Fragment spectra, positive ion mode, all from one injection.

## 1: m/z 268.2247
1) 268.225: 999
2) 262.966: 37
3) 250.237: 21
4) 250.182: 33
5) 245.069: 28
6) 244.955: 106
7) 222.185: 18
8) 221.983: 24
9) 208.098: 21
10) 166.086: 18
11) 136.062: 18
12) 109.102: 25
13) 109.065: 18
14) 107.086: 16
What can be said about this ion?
Not annotated. tR 7.2 min.

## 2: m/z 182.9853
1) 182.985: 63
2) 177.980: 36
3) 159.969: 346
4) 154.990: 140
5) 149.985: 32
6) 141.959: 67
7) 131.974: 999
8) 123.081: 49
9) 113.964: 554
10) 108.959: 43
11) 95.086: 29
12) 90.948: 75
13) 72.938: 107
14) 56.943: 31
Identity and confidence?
Likely iron adduct ion: FeC5H7N2O2+. This scan alone may not settle the call. tR 7.2 min.

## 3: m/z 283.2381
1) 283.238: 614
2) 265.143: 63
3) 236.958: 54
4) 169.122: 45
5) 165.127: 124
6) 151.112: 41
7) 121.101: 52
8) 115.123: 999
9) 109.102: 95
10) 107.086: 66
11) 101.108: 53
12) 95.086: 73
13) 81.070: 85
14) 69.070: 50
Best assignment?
Likely formula C16H30N2O2 ([M+H]+, ion C16H31N2O2+). tR 7.3 min.
Assigned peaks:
  283.238 C16H31N2O2+ (precursor)
  169.122 C10H17O2+
  165.127 C11H17O+
  151.112 C10H15O+
  121.101 C9H13+
  115.123 C6H15N2+
  109.102 C8H13+
  107.086 C8H11+
  101.108 C5H13N2+
  95.086 C7H11+
  81.070 C6H9+
  69.070 C5H9+

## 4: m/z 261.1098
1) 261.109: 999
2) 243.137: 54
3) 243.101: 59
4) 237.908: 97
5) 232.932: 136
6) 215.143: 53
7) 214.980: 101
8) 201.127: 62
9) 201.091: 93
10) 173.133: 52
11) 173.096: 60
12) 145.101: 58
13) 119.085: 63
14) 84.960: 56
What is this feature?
Mass differences fit H2O to 243.101. Small ions: 119.085 C9H11+. tR 7.4 min.

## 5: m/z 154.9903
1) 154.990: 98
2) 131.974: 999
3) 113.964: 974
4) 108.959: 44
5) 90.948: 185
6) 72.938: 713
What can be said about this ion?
Likely inorganic or metal-containing ion. tR 7.5 min.

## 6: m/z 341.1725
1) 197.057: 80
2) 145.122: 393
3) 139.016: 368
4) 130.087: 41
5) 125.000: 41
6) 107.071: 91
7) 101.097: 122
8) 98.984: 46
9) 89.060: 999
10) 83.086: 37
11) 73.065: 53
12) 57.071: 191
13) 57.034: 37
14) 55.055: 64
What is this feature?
Ion formula probably C14H30O7P+. tR 7.5 min.
Assigned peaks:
  197.057 C6H14O5P+
  145.122 C8H17O2+
  139.016 C3H8O4P+
  125.000 C2H6O4P+
  107.071 C4H11O3+
  101.097 C6H13O+
  98.984 H4O4P+
  89.060 C4H9O2+
  73.065 C4H9O+
  57.071 C4H9+
  55.055 C4H7+

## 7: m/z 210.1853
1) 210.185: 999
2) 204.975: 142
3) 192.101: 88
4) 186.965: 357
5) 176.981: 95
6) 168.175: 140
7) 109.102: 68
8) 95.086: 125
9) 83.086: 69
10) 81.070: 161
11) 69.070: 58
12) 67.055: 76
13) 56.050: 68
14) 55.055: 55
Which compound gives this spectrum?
Ion formula probably C13H24NO+. tR 7.6 min.
Assigned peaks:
  210.185 C13H24NO+ (precursor)
  168.175 C11H22N+ (C2H2O lost)
  109.102 C8H13+
  95.086 C7H11+
  83.086 C6H11+
  81.070 C6H9+
  69.070 C5H9+
  67.055 C5H7+
  56.050 C3H6N+
  55.055 C4H7+

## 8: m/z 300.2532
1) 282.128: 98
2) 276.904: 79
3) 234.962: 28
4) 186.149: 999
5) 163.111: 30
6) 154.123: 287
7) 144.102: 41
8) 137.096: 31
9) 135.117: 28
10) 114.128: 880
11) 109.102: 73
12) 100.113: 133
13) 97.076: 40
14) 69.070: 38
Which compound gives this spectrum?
Ion formula probably C17H34NO3+. tR 7.7 min.
Assigned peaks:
  186.149 C10H20NO2+
  154.123 C9H16NO+
  144.102 C7H14NO2+
  114.128 C7H16N+
  109.102 C8H13+
  100.113 C6H14N+

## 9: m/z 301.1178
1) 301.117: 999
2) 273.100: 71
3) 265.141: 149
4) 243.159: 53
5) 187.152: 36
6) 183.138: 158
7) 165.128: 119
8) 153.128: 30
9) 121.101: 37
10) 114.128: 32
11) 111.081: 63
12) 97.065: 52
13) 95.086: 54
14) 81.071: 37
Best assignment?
Likely formula C13H23ClO4 ([M+Na]+, ion C13H23ClNaO4+). tR 7.7 min.
Assigned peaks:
  301.117 C13H23ClNaO4+ (precursor)
  265.141 C13H22NaO4+ (HCl lost)
  183.138 C11H19O2+
  165.128 C11H17O+
  153.128 C10H17O+
  121.101 C9H13+
  111.081 C7H11O+
  97.065 C6H9O+
  95.086 C7H11+
  81.071 C6H9+

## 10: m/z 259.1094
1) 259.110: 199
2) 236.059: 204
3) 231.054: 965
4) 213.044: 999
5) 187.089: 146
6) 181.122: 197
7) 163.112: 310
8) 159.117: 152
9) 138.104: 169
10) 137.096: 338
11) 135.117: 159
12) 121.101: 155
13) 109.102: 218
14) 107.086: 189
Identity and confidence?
Small ions: 163.112 C11H15O+, 159.117 C12H15+, 137.096 C9H13O+, 135.117 C10H15+, 121.101 C9H13+, 109.102 C8H13+, 107.086 C8H11+. tR 7.7 min.

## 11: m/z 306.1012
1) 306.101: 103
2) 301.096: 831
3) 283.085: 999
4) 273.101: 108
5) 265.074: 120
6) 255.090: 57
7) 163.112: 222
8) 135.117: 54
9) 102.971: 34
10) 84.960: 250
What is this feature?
Small ions: 163.112 C11H15O+, 135.117 C10H15+. tR 7.7 min.

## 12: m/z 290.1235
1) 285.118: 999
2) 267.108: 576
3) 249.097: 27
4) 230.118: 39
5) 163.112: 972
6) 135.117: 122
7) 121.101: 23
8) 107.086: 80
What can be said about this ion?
No confident match or formula. tR 7.7 min.

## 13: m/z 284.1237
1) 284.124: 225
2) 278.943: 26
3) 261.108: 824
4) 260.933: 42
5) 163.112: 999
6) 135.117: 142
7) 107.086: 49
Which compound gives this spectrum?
Not annotated. tR 7.7 min.

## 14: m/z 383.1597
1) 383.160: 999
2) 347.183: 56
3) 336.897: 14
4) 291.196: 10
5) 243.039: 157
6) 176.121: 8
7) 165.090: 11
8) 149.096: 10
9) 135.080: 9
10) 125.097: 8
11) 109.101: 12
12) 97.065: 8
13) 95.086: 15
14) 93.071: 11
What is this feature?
Small ions: 109.101 C8H13+, 97.065 C6H9O+, 95.086 C7H11+. tR 7.8 min.

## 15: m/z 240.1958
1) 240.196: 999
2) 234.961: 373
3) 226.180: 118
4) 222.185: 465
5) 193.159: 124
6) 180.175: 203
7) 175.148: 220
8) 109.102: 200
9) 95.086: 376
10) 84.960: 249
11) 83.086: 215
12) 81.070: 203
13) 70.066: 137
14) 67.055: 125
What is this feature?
Ion formula probably C14H26NO2+. tR 7.8 min.
Assigned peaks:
  240.196 C14H26NO2+ (precursor)
  226.180 C13H24NO2+ (CH2 lost)
  222.185 C14H24NO+ (H2O lost)
  193.159 C13H21O+ (CH5NO lost)
  180.175 C12H22N+ (C2H4O2 lost)
  175.148 C13H19+ (CH7NO2 lost)
  109.102 C8H13+
  95.086 C7H11+
  83.086 C6H11+
  81.070 C6H9+
  70.066 C4H8N+
  67.055 C5H7+

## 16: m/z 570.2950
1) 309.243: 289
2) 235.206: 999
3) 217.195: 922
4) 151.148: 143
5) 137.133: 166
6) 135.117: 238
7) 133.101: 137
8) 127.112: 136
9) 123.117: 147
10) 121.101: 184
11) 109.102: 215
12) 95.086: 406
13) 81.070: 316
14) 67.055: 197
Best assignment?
Likely formula C25H44O11S ([M+NH4]+, ion C25H48NO11S+). tR 7.8 min.
Assigned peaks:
  309.243 C19H33O3+
  235.206 C16H27O+
  217.195 C16H25+
  151.148 C11H19+
  137.133 C10H17+
  135.117 C10H15+
  133.101 C10H13+
  127.112 C8H15O+
  123.117 C9H15+
  121.101 C9H13+
  109.102 C8H13+
  95.086 C7H11+
  81.070 C6H9+
  67.055 C5H7+

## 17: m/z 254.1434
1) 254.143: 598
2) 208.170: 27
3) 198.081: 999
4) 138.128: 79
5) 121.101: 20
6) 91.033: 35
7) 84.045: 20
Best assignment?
Likely Irgarol, CSc1nc(NC2CC2)nc(NC(C)(C)C)n1 or a close isomer (C11H19N5S, [M+H]+). Class: Triazines. tR 8.0 min.
Ranked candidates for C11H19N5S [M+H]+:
  Irgarol, CSc1nc(NC2CC2)nc(NC(C)(C)C)n1 (0.25)
  C=CCNc1nc(NC(C)(C)C)nc(SC)n1 (in silico) (0.06)
  something else (0.69)
Assigned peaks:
  254.143 C11H20N5S+ (precursor)
  198.081 C7H12N5S+ (C4H8 lost)
  138.128 C9H16N+

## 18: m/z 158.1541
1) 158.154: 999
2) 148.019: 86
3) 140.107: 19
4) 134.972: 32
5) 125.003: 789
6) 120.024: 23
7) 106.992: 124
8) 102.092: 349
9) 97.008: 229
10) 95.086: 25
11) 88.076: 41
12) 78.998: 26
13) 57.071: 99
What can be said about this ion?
Likely formula C9H19NO ([M+H]+, ion C9H20NO+). tR 8.0 min.

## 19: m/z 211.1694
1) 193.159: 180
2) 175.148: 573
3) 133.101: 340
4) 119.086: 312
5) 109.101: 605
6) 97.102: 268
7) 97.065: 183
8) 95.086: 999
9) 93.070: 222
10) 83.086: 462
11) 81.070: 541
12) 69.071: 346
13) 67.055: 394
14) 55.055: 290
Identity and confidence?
Probably FA 13:1;O, C13H24O3, as [M+H-H2O]+. tR 8.0 min.
Assigned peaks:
  193.159 C13H21O+ (H2O lost)
  175.148 C13H19+ (2 H2O lost)
  133.101 C10H13+ (C3H10O2 lost)
  109.101 C8H13+
  97.102 C7H13+
  97.065 C6H9O+
  95.086 C7H11+
  93.070 C7H9+
  83.086 C6H11+
  81.070 C6H9+
  69.071 C5H9+
  67.055 C5H7+
  55.055 C4H7+

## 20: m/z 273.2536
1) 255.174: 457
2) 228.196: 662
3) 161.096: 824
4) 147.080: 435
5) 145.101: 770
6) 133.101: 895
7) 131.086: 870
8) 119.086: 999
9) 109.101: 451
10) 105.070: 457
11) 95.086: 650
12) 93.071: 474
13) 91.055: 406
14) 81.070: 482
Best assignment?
Mass differences fit C2H7N to 228.196. Small ions: 109.101 C8H13+. Candidate ion formulas, none certain: C15H33N2O2+ (64% of fragment height). tR 8.1 min.

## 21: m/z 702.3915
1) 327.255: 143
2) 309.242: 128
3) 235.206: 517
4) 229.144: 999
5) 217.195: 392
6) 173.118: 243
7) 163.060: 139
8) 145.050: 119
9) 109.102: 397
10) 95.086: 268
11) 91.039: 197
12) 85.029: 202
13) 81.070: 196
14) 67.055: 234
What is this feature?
Ion formula probably C31H60NO16+. tR 8.1 min.
Assigned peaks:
  327.255 C19H35O4+
  235.206 C16H27O+
  229.144 C12H21O4+
  217.195 C16H25+
  173.118 C9H17O3+
  163.060 C6H11O5+
  145.050 C6H9O4+
  109.102 C8H13+
  95.086 C7H11+
  91.039 C3H7O3+
  85.029 C4H5O2+
  81.070 C6H9+
  67.055 C5H7+

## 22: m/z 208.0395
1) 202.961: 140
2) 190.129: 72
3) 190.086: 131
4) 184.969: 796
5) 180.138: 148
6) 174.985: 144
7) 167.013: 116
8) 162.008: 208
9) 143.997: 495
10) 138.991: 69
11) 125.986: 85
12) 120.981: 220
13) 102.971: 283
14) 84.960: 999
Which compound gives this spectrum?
Likely inorganic or metal-containing ion. tR 8.1 min.

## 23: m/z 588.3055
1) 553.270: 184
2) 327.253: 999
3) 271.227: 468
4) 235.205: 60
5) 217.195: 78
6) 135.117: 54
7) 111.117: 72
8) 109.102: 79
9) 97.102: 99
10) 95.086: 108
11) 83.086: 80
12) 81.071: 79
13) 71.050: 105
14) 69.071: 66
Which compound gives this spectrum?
Ion formula probably C25H50NO12S+. Another ion of the same compound would help confirm this. tR 8.1 min.
Assigned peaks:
  553.270 C25H45O11S+ (H2O + NH3 lost)
  327.253 C19H35O4+
  271.227 C16H31O3+
  217.195 C16H25+
  135.117 C10H15+
  111.117 C8H15+
  109.102 C8H13+
  97.102 C7H13+
  95.086 C7H11+
  83.086 C6H11+
  81.071 C6H9+
  71.050 C4H7O+
  69.071 C5H9+

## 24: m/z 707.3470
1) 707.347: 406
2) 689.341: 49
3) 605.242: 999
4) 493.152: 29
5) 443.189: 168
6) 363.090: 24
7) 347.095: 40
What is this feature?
Ion formula probably C31H56NaO16+. This scan alone may not settle the call. tR 8.1 min.
Assigned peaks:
  707.347 C31H56NaO16+ (precursor)
  605.242 C25H42NaO15+

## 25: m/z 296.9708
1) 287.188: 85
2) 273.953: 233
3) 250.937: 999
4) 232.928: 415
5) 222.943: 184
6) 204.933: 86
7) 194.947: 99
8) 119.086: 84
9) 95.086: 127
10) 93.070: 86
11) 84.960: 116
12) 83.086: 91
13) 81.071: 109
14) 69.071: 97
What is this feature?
Likely inorganic or metal-containing ion. tR 8.2 min.

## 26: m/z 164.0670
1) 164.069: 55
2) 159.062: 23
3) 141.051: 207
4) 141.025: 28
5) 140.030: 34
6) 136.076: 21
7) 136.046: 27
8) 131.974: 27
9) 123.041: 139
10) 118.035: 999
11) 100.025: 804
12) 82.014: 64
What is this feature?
Likely magnesium adduct ion: MgC6H10N3O+. tR 8.3 min.

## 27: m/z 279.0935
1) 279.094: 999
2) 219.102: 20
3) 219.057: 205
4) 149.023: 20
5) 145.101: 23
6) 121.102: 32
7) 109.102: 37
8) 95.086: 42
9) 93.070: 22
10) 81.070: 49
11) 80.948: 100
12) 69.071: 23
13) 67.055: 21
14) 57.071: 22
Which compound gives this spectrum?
The ion is C18H16OP+. This scan alone may not settle the call. tR 8.3 min.

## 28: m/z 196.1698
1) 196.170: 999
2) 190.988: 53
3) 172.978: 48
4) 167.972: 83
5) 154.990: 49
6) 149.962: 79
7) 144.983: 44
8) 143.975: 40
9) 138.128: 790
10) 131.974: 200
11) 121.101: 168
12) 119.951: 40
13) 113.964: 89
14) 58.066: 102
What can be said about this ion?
The ion is C12H22NO+. This scan alone may not settle the call. tR 8.3 min.
Assigned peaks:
  196.170 C12H22NO+ (precursor)
  138.128 C9H16N+ (C3H6O lost)
  121.101 C9H13+ (C3H9NO lost)
  58.066 C3H8N+

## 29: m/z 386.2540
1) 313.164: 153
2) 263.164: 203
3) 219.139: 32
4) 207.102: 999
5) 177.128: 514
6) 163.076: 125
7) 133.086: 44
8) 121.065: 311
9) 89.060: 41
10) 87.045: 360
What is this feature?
Likely Cc1cc(CCC(=O)OCCOCCOCCO)cc(C(C)(C)C)c1O (C20H32O6, [M+NH4]+). Class: Benzene and substituted derivatives. tR 8.6 min.
Ranked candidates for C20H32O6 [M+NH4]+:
  Cc1cc(CCC(=O)OCCOCCOCCO)cc(C(C)(C)C)c1O (0.80)
  something else (0.20)
Assigned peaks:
  207.102 C12H15O3+
  177.128 C12H17O+ (*Cc1cc(C)c(O)c(C(C)(C)C)c1)
  163.076 C10H11O2+
  133.086 C6H13O3+ (*CCOCCOCCO)
  121.065 C8H9O+
  89.060 C4H9O2+ (*CCOCCO)
  87.045 C4H7O2+

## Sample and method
Source given for the study: environmental samples
Method: laboratory 7
Extract: PPL solid-phase extraction
Material: algae extract
Title: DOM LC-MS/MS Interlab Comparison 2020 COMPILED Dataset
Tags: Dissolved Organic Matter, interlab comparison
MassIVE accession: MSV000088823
